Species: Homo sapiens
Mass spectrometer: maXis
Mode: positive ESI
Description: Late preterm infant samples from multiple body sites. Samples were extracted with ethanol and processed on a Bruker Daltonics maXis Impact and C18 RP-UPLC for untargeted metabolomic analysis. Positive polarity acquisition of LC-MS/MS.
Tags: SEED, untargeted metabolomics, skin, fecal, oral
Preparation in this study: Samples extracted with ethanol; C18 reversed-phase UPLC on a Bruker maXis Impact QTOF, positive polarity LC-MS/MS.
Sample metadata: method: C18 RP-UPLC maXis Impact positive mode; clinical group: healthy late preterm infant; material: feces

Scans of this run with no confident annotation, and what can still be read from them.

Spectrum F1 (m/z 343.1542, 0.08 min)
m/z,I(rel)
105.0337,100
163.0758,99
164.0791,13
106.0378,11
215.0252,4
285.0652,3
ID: Tentatively Di(propylene glycol) dibenzoate, CC(COCC(C)OC(=O)c1ccccc1)OC(=O)c1ccccc1 (C20H22O5, [M+H]+). Class: Benzene and substituted derivatives.
Structure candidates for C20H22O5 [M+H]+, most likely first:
  Di(propylene glycol) dibenzoate, CC(COCC(C)OC(=O)c1ccccc1)OC(=O)c1ccccc1: 0.61
  2-(2-benzoyloxypropoxy)propyl benzoate, CC(COC(=O)c1ccccc1)OCC(C)OC(=O)c1ccccc1: 0.11
  3-(3-benzoyloxypropoxy)propyl benzoate, O=C(OCCCOCCCOC(=O)c1ccccc1)c1ccccc1: 0.10
  2-(1-benzoyloxypropan-2-yloxy)propyl benzoate, CC(COC(=O)c1ccccc1)OC(C)COC(=O)c1ccccc1: 0.09
  none of these: 0.09
Assigned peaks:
  m/z 163.0758 C10H11O2+
  m/z 105.0337 C7H5O+

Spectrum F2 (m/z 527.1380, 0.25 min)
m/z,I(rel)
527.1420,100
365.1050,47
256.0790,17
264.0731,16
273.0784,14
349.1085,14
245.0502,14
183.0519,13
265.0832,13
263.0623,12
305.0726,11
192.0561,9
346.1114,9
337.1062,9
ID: Tentative formulas, best first: C18H27N2O16+ (score 0.12, explains 100%).

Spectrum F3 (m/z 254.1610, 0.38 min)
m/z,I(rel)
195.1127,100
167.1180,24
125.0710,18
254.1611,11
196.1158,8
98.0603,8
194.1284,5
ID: Tentatively Verpacamide A, NC(N)=NCCCC1NC(=O)C2CCCN2C1=O or a related isomer (C11H19N5O2, [M+H]+). Class: Carboxylic acids and derivatives.
Structure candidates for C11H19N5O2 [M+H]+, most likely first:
  Verpacamide A, NC(N)=NCCCC1NC(=O)C2CCCN2C1=O: 0.59
  none of these: 0.41
Assigned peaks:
  m/z 254.1611 C11H20N5O2+ (precursor)
  m/z 195.1127 C10H15N2O2+ loss of CH5N3
  m/z 194.1284 C10H16N3O+ loss of CH4N2O
  m/z 167.1180 C9H15N2O+ loss of C2H5N3O
  m/z 125.0710 C6H9N2O+
  m/z 98.0603 C5H8NO+

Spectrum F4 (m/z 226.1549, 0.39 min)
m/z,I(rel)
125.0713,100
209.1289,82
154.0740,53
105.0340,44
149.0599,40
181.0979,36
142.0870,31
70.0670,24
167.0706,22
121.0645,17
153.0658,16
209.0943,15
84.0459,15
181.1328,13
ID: The ion is C11H20N3O2+. A better scan would help confirm this.
Structure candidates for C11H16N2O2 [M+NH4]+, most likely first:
  C=C(C)CC1NC(=O)C2CCCN2C1=O: 0.30
  none of these: 0.70
Assigned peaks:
  m/z 209.1289 C11H17N2O2+ loss of NH3
  m/z 181.1328 C10H17N2O+ loss of CH3NO
  m/z 181.0979 C9H13N2O2+ loss of C2H7N
  m/z 153.0658 C7H9N2O2+ loss of C4H11N
  m/z 142.0870 C7H12NO2+ loss of C4H8N2
  m/z 125.0713 C6H9N2O+
  m/z 121.0645 C8H9O+
  m/z 105.0340 C7H5O+
  m/z 84.0459 C4H6NO+
  m/z 70.0670 C4H8N+

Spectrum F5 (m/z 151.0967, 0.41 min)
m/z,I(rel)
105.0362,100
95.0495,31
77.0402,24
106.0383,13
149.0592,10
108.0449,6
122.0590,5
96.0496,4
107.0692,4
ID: The ion is C6H15O4+. Much of the strong signal is not assigned to this ion.

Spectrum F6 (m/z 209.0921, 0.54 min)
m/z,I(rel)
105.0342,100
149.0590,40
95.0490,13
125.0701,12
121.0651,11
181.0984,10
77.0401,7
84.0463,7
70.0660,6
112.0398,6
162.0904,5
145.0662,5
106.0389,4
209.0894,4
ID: Best ion formula, uncertain: C10H13N2O3+.
Structure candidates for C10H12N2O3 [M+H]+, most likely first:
  CN(CCOC(=O)c1ccccc1)N=O (in silico): 0.12
  none of these: 0.88
Assigned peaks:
  m/z 181.0984 C9H13N2O2+ loss of CO
  m/z 149.0590 C9H9O2+ loss of CH4N2O
  m/z 125.0701 C6H9N2O+ loss of C4H4O2
  m/z 121.0651 C8H9O+ loss of C2H4N2O2
  m/z 112.0398 C5H6NO2+ loss of C5H7NO
  m/z 105.0342 C7H5O+
  m/z 95.0490 C6H7O+
  m/z 84.0463 C4H6NO+
  m/z 77.0401 C6H5+
  m/z 70.0660 C4H8N+

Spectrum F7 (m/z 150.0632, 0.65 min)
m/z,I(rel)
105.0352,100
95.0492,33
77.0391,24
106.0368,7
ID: The ion is C9H9O2+. What was isolated is the M+1 isotope of that ion.

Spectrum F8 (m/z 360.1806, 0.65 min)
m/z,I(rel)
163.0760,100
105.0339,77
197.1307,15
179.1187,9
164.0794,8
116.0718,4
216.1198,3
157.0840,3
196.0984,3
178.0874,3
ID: Tentatively Di(propylene glycol) dibenzoate, CC(COCC(C)OC(=O)c1ccccc1)OC(=O)c1ccccc1 (C20H22O5, [M+NH4]+). Class: Benzene and substituted derivatives.
Structure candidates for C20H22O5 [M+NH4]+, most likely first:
  Di(propylene glycol) dibenzoate, CC(COCC(C)OC(=O)c1ccccc1)OC(=O)c1ccccc1: 0.61
  2-(2-benzoyloxypropoxy)propyl benzoate, CC(COC(=O)c1ccccc1)OCC(C)OC(=O)c1ccccc1: 0.14
  2-(1-benzoyloxypropan-2-yloxy)propyl benzoate, CC(COC(=O)c1ccccc1)OC(C)COC(=O)c1ccccc1: 0.06
  3-(3-benzoyloxypropoxy)propyl benzoate, O=C(OCCCOCCCOC(=O)c1ccccc1)c1ccccc1: 0.04
  none of these: 0.15
Assigned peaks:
  m/z 163.0760 C10H11O2+
  m/z 105.0339 C7H5O+

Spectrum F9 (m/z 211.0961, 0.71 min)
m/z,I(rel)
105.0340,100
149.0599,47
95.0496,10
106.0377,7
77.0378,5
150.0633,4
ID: Likely 2-(2-Hydroxyethoxy)ethyl benzoate, O=C(OCCOCCO)c1ccccc1 (C11H14O4, [M+H]+).
Structure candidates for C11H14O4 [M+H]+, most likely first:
  2-(2-Hydroxyethoxy)ethyl benzoate, O=C(OCCOCCO)c1ccccc1: 0.75
  none of these: 0.25
Assigned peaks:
  m/z 149.0599 C9H9O2+ (*CCOC(=O)c1ccccc1)
  m/z 105.0340 C7H5O+ benzoyl
  m/z 95.0496 C6H7O+
  m/z 77.0378 C6H5+ phenyl

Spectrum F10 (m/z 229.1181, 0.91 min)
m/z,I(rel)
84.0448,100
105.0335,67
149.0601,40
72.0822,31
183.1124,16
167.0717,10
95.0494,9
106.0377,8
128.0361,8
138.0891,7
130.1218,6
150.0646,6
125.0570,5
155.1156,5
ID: Ion C10H17N2O4+, likely [M+H]+ of C10H16N2O4; structure open.
Structure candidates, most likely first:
  Pyroglutamylvaline, CC(C)C(NC(=O)C1CCC(=O)N1)C(=O)O as [M+H]+: 0.08
  H-glu-val-oh, CC(C)C(NC(=O)C(N)CCC(=O)O)C(=O)O as [M+H-H2O]+: 0.05
  none of these: 0.87
Assigned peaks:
  m/z 183.1124 C9H15N2O2+ loss of CH2O2
  m/z 167.0717 C9H11O3+ loss of CH6N2O
  m/z 149.0601 C9H9O2+ loss of CH8N2O2
  m/z 130.1218 C7H16NO+ loss of C3HNO3
  m/z 128.0361 C5H6NO3+
  m/z 125.0570 C2H9N2O4+
  m/z 105.0335 C7H5O+
  m/z 95.0494 C6H7O+
  m/z 84.0448 C4H6NO+
  m/z 72.0822 C4H10N+

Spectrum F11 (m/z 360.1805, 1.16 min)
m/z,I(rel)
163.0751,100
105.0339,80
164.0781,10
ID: Tentatively Di(propylene glycol) dibenzoate, CC(COCC(C)OC(=O)c1ccccc1)OC(=O)c1ccccc1 (C20H22O5, [M+NH4]+). Class: Benzene and substituted derivatives.
Structure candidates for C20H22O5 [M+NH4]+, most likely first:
  Di(propylene glycol) dibenzoate, CC(COCC(C)OC(=O)c1ccccc1)OC(=O)c1ccccc1: 0.63
  2-(2-benzoyloxypropoxy)propyl benzoate, CC(COC(=O)c1ccccc1)OCC(C)OC(=O)c1ccccc1: 0.14
  2-(1-benzoyloxypropan-2-yloxy)propyl benzoate, CC(COC(=O)c1ccccc1)OC(C)COC(=O)c1ccccc1: 0.06
  3-(3-benzoyloxypropoxy)propyl benzoate, O=C(OCCCOCCCOC(=O)c1ccccc1)c1ccccc1: 0.04
  none of these: 0.13
Assigned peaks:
  m/z 163.0751 C10H11O2+
  m/z 105.0339 C7H5O+

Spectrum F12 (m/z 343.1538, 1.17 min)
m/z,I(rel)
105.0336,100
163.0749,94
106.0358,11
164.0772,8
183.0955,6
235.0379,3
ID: Tentatively Di(propylene glycol) dibenzoate, CC(COCC(C)OC(=O)c1ccccc1)OC(=O)c1ccccc1 (C20H22O5, [M+H]+).
Structure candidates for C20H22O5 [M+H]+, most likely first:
  Di(propylene glycol) dibenzoate, CC(COCC(C)OC(=O)c1ccccc1)OC(=O)c1ccccc1: 0.60
  2-(2-benzoyloxypropoxy)propyl benzoate, CC(COC(=O)c1ccccc1)OCC(C)OC(=O)c1ccccc1: 0.11
  3-(3-benzoyloxypropoxy)propyl benzoate, O=C(OCCCOCCCOC(=O)c1ccccc1)c1ccccc1: 0.10
  2-(1-benzoyloxypropan-2-yloxy)propyl benzoate, CC(COC(=O)c1ccccc1)OC(C)COC(=O)c1ccccc1: 0.09
  none of these: 0.10
Assigned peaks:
  m/z 163.0749 C10H11O2+
  m/z 105.0336 C7H5O+

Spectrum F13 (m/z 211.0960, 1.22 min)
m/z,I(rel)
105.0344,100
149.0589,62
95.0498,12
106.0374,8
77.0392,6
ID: Likely 2-(2-Hydroxyethoxy)ethyl benzoate, O=C(OCCOCCO)c1ccccc1 (C11H14O4, [M+H]+). Class: Benzene and substituted derivatives.
Structure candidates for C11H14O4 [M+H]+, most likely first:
  2-(2-Hydroxyethoxy)ethyl benzoate, O=C(OCCOCCO)c1ccccc1: 0.75
  none of these: 0.25
Assigned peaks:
  m/z 149.0589 C9H9O2+ (*CCOC(=O)c1ccccc1)
  m/z 105.0344 C7H5O+ benzoyl
  m/z 95.0498 C6H7O+
  m/z 77.0392 C6H5+ phenyl

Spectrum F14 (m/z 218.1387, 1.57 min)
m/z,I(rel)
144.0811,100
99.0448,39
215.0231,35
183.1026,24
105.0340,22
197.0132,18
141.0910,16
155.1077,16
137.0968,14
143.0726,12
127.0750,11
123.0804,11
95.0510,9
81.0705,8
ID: The ion is C10H20NO4+.

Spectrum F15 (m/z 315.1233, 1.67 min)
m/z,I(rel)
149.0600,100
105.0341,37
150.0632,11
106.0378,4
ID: Tentatively Diethylene glycol dibenzoate, O=C(OCCOCCOC(=O)c1ccccc1)c1ccccc1 (C18H18O5, [M+H]+).
Structure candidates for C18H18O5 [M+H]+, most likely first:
  Diethylene glycol dibenzoate, O=C(OCCOCCOC(=O)c1ccccc1)c1ccccc1: 0.56
  none of these: 0.44
Assigned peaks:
  m/z 149.0600 C9H9O2+
  m/z 105.0341 C7H5O+

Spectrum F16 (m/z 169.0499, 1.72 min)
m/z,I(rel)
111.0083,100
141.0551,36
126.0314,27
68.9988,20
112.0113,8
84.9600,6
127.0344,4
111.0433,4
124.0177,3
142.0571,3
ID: Tentatively 2,6-Dimethoxyquinone, COC1=CC(=O)C=C(OC)C1=O (C8H8O4, [M+H]+). Class: Organooxygen compounds.
Structure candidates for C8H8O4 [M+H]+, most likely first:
  2,6-Dimethoxyquinone, COC1=CC(=O)C=C(OC)C1=O: 0.60
  2,5-Dimethoxy-1,4-benzoquinone, COC1=CC(=O)C(OC)=CC1=O: 0.14
  4,5-dimethoxycyclohexa-3,5-diene-1,2-dione, COC1=CC(=O)C(=O)C=C1OC: 0.05
  3,5-dimethoxycyclohexa-3,5-diene-1,2-dione, COC1=CC(=O)C(=O)C(OC)=C1: 0.04
  none of these: 0.17
Assigned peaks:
  m/z 141.0551 C7H9O3+ loss of CO
  m/z 111.0433 C6H7O2+ loss of C2H2O2
  m/z 111.0083 C5H3O3+ loss of C3H6O
  m/z 68.9988 C3HO2+

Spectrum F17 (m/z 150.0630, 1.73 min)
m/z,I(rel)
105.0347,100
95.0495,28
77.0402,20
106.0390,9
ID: The ion is C9H9O2+. What was isolated is the M+1 isotope of that ion.

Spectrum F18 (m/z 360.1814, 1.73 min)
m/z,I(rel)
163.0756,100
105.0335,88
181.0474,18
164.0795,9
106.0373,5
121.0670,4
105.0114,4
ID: Tentatively Di(propylene glycol) dibenzoate, CC(COCC(C)OC(=O)c1ccccc1)OC(=O)c1ccccc1 (C20H22O5, [M+NH4]+).
Structure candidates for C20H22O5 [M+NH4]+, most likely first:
  Di(propylene glycol) dibenzoate, CC(COCC(C)OC(=O)c1ccccc1)OC(=O)c1ccccc1: 0.62
  2-(2-benzoyloxypropoxy)propyl benzoate, CC(COC(=O)c1ccccc1)OCC(C)OC(=O)c1ccccc1: 0.14
  2-(1-benzoyloxypropan-2-yloxy)propyl benzoate, CC(COC(=O)c1ccccc1)OC(C)COC(=O)c1ccccc1: 0.06
  3-(3-benzoyloxypropoxy)propyl benzoate, O=C(OCCCOCCCOC(=O)c1ccccc1)c1ccccc1: 0.04
  none of these: 0.14
Assigned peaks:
  m/z 163.0756 C10H11O2+
  m/z 105.0335 C7H5O+

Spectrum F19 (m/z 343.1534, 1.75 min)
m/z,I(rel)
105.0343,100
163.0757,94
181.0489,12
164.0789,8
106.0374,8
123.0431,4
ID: Tentatively Di(propylene glycol) dibenzoate, CC(COCC(C)OC(=O)c1ccccc1)OC(=O)c1ccccc1 (C20H22O5, [M+H]+).
Structure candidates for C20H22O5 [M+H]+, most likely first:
  Di(propylene glycol) dibenzoate, CC(COCC(C)OC(=O)c1ccccc1)OC(=O)c1ccccc1: 0.60
  2-(2-benzoyloxypropoxy)propyl benzoate, CC(COC(=O)c1ccccc1)OCC(C)OC(=O)c1ccccc1: 0.11
  3-(3-benzoyloxypropoxy)propyl benzoate, O=C(OCCCOCCCOC(=O)c1ccccc1)c1ccccc1: 0.10
  2-(1-benzoyloxypropan-2-yloxy)propyl benzoate, CC(COC(=O)c1ccccc1)OC(C)COC(=O)c1ccccc1: 0.09
  none of these: 0.10
Assigned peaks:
  m/z 181.0489 C9H9O4+
  m/z 163.0757 C10H11O2+
  m/z 105.0343 C7H5O+

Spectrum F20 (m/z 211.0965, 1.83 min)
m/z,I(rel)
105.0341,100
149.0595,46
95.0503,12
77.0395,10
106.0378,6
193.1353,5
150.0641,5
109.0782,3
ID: Likely 2-(2-Hydroxyethoxy)ethyl benzoate, O=C(OCCOCCO)c1ccccc1 (C11H14O4, [M+H]+).
Structure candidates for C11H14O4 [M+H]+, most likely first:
  2-(2-Hydroxyethoxy)ethyl benzoate, O=C(OCCOCCO)c1ccccc1: 0.74
  none of these: 0.26
Assigned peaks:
  m/z 149.0595 C9H9O2+ (*CCOC(=O)c1ccccc1)
  m/z 105.0341 C7H5O+ benzoyl
  m/z 95.0503 C6H7O+
  m/z 77.0395 C6H5+ phenyl

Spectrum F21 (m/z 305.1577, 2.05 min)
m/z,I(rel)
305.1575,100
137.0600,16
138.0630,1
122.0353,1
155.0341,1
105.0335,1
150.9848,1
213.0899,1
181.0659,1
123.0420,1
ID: Likely Hexaethylene glycol, OCCOCCOCCOCCOCCOCCO (C12H26O7, [M+Na]+). Another ion of the same compound would help confirm this.
Assigned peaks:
  m/z 305.1575 C12H26NaO7+ (precursor)
  m/z 137.0600 C8H9O2+
  m/z 105.0335 C7H5O+

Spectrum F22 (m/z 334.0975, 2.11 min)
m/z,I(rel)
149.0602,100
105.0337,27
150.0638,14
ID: Unknown.

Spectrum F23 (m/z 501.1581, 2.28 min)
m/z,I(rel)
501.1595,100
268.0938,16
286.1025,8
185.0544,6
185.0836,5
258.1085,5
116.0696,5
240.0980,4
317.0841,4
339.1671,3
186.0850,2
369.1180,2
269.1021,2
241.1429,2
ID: Best ion formula, uncertain: C20H30NaO13+. A better scan would help confirm this.
Structure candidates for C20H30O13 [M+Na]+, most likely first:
  Kelampayoside A, COc1cc(OC2OC(COC3OCC(O)(CO)C3O)C(O)C(O)C2O)cc(OC)c1OC: 0.10
  none of these: 0.90
Assigned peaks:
  m/z 501.1595 C20H30NaO13+ (precursor)
  m/z 369.1180 C15H22NaO9+
  m/z 339.1671 C14H27O9+
  m/z 317.0841 C11H18NaO9+

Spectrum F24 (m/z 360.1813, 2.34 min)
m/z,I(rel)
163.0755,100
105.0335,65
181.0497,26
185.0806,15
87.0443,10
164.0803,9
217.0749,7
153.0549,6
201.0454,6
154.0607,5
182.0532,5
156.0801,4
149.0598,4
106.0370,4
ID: Tentatively Di(propylene glycol) dibenzoate, CC(COCC(C)OC(=O)c1ccccc1)OC(=O)c1ccccc1 (C20H22O5, [M+NH4]+).
Structure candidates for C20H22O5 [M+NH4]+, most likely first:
  Di(propylene glycol) dibenzoate, CC(COCC(C)OC(=O)c1ccccc1)OC(=O)c1ccccc1: 0.59
  3-(3-benzoyloxypropoxy)propyl benzoate, O=C(OCCCOCCCOC(=O)c1ccccc1)c1ccccc1: 0.11
  2-(2-benzoyloxypropoxy)propyl benzoate, CC(COC(=O)c1ccccc1)OCC(C)OC(=O)c1ccccc1: 0.11
  none of these: 0.19
Assigned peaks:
  m/z 185.0806 C9H13O4+
  m/z 181.0497 C9H9O4+
  m/z 163.0755 C10H11O2+
  m/z 156.0801 C11H10N+
  m/z 153.0549 C8H9O3+
  m/z 105.0335 C7H5O+
  m/z 87.0443 C4H7O2+

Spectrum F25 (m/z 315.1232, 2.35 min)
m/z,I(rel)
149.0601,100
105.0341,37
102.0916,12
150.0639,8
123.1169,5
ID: Tentatively Diethylene glycol dibenzoate, O=C(OCCOCCOC(=O)c1ccccc1)c1ccccc1 (C18H18O5, [M+H]+).
Structure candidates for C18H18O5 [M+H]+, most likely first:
  Diethylene glycol dibenzoate, O=C(OCCOCCOC(=O)c1ccccc1)c1ccccc1: 0.55
  none of these: 0.45
Assigned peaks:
  m/z 149.0601 C9H9O2+
  m/z 105.0341 C7H5O+

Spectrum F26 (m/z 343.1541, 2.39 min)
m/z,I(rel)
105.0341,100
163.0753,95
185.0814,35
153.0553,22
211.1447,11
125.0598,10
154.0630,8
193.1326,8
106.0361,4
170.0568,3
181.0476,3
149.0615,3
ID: Ion C20H23O5+, likely [M+H]+ of C20H22O5; structure open.
Structure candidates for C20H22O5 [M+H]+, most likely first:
  Di(propylene glycol) dibenzoate, CC(COCC(C)OC(=O)c1ccccc1)OC(=O)c1ccccc1: 0.30
  2-(2-benzoyloxypropoxy)propyl benzoate, CC(COC(=O)c1ccccc1)OCC(C)OC(=O)c1ccccc1: 0.19
  3-(3-benzoyloxypropoxy)propyl benzoate, O=C(OCCCOCCCOC(=O)c1ccccc1)c1ccccc1: 0.10
  2-(1-benzoyloxypropan-2-yloxy)propyl benzoate, CC(COC(=O)c1ccccc1)OC(C)COC(=O)c1ccccc1: 0.06
  none of these: 0.35
Assigned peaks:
  m/z 185.0814 C9H13O4+
  m/z 163.0753 C10H11O2+
  m/z 153.0553 C8H9O3+
  m/z 125.0598 C7H9O2+
  m/z 105.0341 C7H5O+

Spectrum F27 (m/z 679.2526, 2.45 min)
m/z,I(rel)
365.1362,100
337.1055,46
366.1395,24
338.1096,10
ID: Tentative formulas, best first: C40H39O10+ (score 0.12, explains 100%).

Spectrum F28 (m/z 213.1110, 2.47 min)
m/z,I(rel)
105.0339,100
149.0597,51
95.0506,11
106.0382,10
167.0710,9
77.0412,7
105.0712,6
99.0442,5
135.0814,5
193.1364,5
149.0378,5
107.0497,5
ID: Ion C11H17O4+, likely [M+H]+ of C11H16O4; structure open. A better scan would help confirm this.
Structure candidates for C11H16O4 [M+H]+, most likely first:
  4-(3-hydroxypropyl)-2,6-dimethoxyphenol, COc1cc(CCCO)cc(OC)c1O: 0.10
  2-[2-hydroxyethoxy(phenyl)methoxy]ethanol, OCCOC(OCCO)c1ccccc1: 0.03
  none of these: 0.87
Assigned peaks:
  m/z 167.0710 C9H11O3+ loss of C2H6O
  m/z 149.0597 C9H9O2+ loss of C2H8O2
  m/z 135.0814 C9H11O+ loss of C2H6O3
  m/z 107.0497 C7H7O+
  m/z 105.0712 C8H9+
  m/z 105.0339 C7H5O+
  m/z 99.0442 C5H7O2+
  m/z 95.0506 C6H7O+

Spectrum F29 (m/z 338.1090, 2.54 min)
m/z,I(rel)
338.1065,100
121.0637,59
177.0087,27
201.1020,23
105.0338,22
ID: Tentatively Diethylene glycol dibenzoate, O=C(OCCOCCOC(=O)c1ccccc1)c1ccccc1 (C18H18O5, [M+Na]+). What was isolated is the M+1 isotope of that ion.
